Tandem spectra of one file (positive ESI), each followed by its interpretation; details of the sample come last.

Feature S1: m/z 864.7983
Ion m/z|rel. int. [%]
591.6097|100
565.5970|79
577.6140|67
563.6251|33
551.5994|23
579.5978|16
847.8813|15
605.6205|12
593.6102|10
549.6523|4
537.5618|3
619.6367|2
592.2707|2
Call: Tentative composition C54H106NO6+. This scan alone may not settle the call. RT 28.5 min.

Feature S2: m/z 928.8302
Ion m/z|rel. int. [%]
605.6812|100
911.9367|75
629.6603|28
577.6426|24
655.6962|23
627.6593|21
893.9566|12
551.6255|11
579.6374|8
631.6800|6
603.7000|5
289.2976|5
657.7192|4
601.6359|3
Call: The ion is C59H110NO6+. Likely class: Glycerolipids. This scan alone may not settle the call. Estimated probability 0.95. RT 28.6 min.
Peak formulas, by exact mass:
  629.6603 C44H85O+

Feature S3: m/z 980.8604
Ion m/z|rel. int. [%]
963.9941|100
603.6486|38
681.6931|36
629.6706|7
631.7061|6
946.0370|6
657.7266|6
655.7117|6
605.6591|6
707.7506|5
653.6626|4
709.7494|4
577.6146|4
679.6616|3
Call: Tentative composition C63H114NO6+. This scan alone may not settle the call. Much of the strong signal is not assigned to this ion. RT 28.6 min.

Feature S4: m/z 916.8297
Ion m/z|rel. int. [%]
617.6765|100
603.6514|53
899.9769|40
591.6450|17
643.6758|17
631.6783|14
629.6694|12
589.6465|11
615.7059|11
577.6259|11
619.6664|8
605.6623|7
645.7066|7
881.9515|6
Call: Tentative composition C58H110NO6+. RT 28.6 min.

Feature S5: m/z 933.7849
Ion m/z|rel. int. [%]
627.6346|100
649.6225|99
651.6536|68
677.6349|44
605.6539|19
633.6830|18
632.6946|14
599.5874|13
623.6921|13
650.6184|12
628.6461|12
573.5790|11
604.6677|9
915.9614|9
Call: Tentative composition C59H106NaO6+. This scan alone may not settle the call. RT 28.6 min.

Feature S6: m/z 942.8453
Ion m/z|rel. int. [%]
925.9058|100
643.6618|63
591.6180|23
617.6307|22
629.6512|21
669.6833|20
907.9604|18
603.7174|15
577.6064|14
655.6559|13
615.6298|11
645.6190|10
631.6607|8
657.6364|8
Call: Tentative composition C60H112NO6+. RT 28.6 min.

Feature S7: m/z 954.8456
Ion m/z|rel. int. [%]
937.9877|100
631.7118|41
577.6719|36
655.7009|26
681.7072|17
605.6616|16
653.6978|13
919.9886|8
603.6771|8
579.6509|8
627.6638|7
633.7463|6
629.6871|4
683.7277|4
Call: Tentative composition C61H112NO6+. RT 28.6 min.

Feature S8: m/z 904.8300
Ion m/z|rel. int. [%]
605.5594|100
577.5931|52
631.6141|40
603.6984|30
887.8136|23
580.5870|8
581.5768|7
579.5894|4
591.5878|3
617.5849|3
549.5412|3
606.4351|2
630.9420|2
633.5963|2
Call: The ion is C57H110NO6+. This scan alone may not settle the call. RT 28.6 min.

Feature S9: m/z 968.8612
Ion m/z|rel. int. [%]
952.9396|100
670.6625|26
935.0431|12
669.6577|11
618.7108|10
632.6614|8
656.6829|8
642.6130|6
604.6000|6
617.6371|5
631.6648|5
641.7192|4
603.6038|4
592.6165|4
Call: Tentative composition C62H114NO6+. Much of the strong signal is not assigned to this ion. RT 28.7 min.

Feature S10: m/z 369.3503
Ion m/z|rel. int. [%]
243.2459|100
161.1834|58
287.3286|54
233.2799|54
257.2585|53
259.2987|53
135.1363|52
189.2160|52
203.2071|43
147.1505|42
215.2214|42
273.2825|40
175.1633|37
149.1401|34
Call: The ion is C27H45+. This scan alone may not settle the call. Much of the strong signal is not assigned to this ion. RT 28.7 min.

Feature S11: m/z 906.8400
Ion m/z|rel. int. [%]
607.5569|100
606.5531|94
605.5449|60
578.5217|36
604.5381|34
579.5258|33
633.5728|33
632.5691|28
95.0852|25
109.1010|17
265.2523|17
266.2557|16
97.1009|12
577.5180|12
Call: Tentative composition C57H110NO6+. What was isolated is the M+2 isotope of that ion. RT 28.7 min.

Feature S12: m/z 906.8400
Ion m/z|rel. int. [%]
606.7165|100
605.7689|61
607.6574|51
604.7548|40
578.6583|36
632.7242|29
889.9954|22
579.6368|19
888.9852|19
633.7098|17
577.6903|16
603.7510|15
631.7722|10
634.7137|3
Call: Tentative composition C57H110NO6+. What was isolated is the M+2 isotope of that ion. RT 28.7 min.

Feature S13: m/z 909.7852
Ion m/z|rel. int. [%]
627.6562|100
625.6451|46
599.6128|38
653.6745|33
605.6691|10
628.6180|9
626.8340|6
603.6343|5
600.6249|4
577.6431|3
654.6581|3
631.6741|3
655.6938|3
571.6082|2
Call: The ion is C57H106NaO6+. This scan alone may not settle the call. RT 28.7 min.

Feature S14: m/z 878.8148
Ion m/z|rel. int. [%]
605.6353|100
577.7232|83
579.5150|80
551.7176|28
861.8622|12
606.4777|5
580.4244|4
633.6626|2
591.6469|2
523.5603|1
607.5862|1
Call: Tentative composition C55H108NO6+. RT 28.7 min.

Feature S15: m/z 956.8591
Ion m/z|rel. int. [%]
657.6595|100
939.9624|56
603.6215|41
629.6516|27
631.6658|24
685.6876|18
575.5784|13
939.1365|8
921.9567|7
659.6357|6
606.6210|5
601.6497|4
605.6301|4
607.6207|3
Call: Tentative composition C61H114NO6+. This scan alone may not settle the call. RT 28.7 min.

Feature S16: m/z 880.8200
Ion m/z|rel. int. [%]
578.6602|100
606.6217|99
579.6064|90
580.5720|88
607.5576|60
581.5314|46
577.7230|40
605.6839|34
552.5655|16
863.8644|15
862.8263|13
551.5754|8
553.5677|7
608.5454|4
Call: Tentative composition C55H108NO6+. What was isolated is the M+2 isotope of that ion. RT 28.8 min.

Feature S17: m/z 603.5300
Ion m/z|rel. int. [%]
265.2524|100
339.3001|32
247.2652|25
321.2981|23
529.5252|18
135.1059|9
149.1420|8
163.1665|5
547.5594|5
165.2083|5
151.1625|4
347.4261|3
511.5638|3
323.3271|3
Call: Ion C39H71O4+, likely [M+H-H2O]+ of C39H72O5; structure open. Likely class: Glycerolipids. This scan alone may not settle the call. Estimated probability 0.90. RT 28.8 min.
Peak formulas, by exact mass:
  265.2524 C18H33O+

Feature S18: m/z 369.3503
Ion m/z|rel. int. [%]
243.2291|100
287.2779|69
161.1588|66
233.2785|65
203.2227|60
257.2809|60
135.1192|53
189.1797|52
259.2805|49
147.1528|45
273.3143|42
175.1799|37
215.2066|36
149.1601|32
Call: The ion is C27H45+. This scan alone may not settle the call. Much of the strong signal is not assigned to this ion. RT 28.8 min.

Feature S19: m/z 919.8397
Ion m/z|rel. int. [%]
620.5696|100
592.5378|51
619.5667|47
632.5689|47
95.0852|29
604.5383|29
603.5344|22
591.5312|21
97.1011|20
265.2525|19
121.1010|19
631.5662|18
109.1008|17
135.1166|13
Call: Tentative composition C57H111N2O6+. This ion alone may not settle the call. Estimated probability 0.53. RT 28.8 min.
Peak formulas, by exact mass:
  95.0852 C7H11+
  97.1011 C7H13+
  109.1008 C8H13+
  121.1010 C9H13+
  135.1166 C10H15+
  265.2525 C18H33O+
  591.5312 C33H71N2O6+
  603.5344 C39H71O4+
  619.5667 C40H75O4+
  631.5662 C41H75O4+

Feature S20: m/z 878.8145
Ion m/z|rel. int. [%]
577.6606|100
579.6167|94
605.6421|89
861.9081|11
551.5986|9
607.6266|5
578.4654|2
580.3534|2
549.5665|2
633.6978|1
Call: Tentative composition C55H108NO6+. This scan alone may not settle the call. RT 28.9 min.

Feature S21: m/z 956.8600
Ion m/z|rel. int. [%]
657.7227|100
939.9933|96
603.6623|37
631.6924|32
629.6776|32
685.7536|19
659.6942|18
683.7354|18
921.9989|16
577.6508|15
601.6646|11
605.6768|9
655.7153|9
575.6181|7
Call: The ion is C61H114NO6+. This scan alone may not settle the call. RT 28.9 min.

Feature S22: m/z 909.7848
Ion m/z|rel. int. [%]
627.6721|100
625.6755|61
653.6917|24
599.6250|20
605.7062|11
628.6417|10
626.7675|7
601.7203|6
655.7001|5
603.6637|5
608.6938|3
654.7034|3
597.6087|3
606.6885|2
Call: The ion is C57H106NaO6+. This scan alone may not settle the call. RT 28.9 min.

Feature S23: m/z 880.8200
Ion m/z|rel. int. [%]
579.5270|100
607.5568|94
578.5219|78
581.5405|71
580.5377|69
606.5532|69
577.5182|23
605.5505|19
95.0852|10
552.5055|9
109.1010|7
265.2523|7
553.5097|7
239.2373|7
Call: Tentative composition C55H108NO6+. What was isolated is the M+2 isotope of that ion. RT 28.9 min.

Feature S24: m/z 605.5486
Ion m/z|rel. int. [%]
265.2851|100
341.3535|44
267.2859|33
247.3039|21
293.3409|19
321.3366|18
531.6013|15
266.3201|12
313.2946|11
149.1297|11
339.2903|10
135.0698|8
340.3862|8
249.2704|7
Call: Tentative composition C39H73O4+. RT 28.9 min.

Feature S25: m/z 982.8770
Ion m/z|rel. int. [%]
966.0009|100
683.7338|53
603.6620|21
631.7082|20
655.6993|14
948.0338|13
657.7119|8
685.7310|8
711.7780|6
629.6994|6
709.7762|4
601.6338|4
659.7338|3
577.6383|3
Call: Tentative composition C63H116NO6+. This scan alone may not settle the call. Much of the strong signal is not assigned to this ion. RT 28.9 min.

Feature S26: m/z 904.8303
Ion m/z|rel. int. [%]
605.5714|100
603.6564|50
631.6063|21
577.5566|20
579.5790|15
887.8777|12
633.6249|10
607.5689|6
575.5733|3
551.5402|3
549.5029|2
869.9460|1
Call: The ion is C57H110NO6+. This scan alone may not settle the call. Estimated probability 0.91. RT 28.9 min.
Peak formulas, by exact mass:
  577.5566 C38H73O3+

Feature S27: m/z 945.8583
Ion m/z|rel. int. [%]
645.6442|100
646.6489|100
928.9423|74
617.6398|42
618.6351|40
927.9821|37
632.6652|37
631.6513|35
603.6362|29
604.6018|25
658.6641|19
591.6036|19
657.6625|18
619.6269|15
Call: Tentative composition C59H113N2O6+. This ion alone may not settle the call. RT 28.9 min.

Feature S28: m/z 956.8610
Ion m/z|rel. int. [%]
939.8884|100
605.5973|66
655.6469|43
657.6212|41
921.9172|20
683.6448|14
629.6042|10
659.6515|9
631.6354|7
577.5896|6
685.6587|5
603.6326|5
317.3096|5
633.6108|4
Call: The ion is C61H114NO6+. This scan alone may not settle the call. RT 29.0 min.

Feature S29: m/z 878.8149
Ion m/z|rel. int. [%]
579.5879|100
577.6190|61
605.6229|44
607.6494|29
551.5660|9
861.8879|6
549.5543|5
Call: The ion is C55H108NO6+. This scan alone may not settle the call. RT 29.0 min.

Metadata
Organism or sample type: Homo sapiens
Acquired on: LTQ Orbitrap Velos
Method: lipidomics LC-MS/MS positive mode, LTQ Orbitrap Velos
Treatment: Ebola virus infection
Material: hepatocarcinoma cell line cells
Time: 48 h
Extract: chloroform/methanol lipid phase (MPLEx)
Title: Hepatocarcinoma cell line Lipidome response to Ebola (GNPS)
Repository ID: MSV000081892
